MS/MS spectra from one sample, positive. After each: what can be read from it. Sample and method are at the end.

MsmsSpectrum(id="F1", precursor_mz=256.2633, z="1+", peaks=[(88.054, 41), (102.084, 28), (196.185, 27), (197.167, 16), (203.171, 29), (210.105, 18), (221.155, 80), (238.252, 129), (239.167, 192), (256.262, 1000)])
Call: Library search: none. Formula: undetermined. Neutral losses: H2O to 238.252. Eluted at 694 s.

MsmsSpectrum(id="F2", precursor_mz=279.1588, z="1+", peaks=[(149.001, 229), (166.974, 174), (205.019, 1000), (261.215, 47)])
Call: Tentative composition C16H23O4+. This scan alone may not settle the call. Much of the strong signal is not assigned to this ion. Eluted at 699 s.

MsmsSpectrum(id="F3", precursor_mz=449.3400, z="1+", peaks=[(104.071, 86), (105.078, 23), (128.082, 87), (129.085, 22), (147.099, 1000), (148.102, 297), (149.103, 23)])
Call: Tentative composition C26H45N2O4+. This scan alone may not settle the call. Much of the strong signal is not assigned to this ion. Eluted at 699 s.

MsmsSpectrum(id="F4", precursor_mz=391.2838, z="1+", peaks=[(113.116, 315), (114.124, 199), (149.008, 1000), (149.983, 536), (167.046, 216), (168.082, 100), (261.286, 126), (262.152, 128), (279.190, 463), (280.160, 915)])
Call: Tentative composition C24H39O4+. This scan alone may not settle the call. Much of the strong signal is not assigned to this ion. Eluted at 702 s.

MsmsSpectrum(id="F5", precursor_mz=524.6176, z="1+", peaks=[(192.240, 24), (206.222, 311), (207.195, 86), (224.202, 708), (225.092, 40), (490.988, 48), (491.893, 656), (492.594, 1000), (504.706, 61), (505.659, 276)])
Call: Reads as inorganic or metal-containing ion. This scan alone may not settle the call. Eluted at 705 s.

MsmsSpectrum(id="F6", precursor_mz=279.1586, z="1+", peaks=[(149.023, 1000, "C8H5O3+ (C8H18O lost)"), (279.157, 31, "C16H23O4+ (precursor)")])
Call: Tentatively Dibutyl phthalate, CCCCOC(=O)c1ccccc1C(=O)OCCCC or a related isomer (C16H22O4, [M+H]+). Likely class: Benzene and substituted derivatives. Eluted at 707 s.
Possible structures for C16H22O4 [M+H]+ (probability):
  Dibutyl phthalate, CCCCOC(=O)c1ccccc1C(=O)OCCCC: 0.52
  Diisobutyl phthalate, CC(C)COC(=O)c1ccccc1C(=O)OCC(C)C: 0.07
  MEHP, CCCCC(CC)COC(=O)c1ccccc1C(=O)O: 0.05
  other: 0.36

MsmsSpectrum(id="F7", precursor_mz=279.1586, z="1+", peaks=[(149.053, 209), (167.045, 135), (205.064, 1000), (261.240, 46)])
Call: Composition C16H23O4+; not identified further. This scan alone may not settle the call. Much of the strong signal is not assigned to this ion. Eluted at 708 s.

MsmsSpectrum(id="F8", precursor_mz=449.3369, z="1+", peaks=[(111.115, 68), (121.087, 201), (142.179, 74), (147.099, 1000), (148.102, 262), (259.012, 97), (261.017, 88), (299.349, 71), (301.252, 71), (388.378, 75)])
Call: Tentative composition C26H45N2O4+. This scan alone may not settle the call. Eluted at 715 s.

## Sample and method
Source: Homo sapiens
Mass spectrometer: LTQ Velos ETD
Method: lipidomics LC-MS/MS positive mode
Clinical group: reference population (no known metabolic disease)
Material: cerebrospinal fluid
Study: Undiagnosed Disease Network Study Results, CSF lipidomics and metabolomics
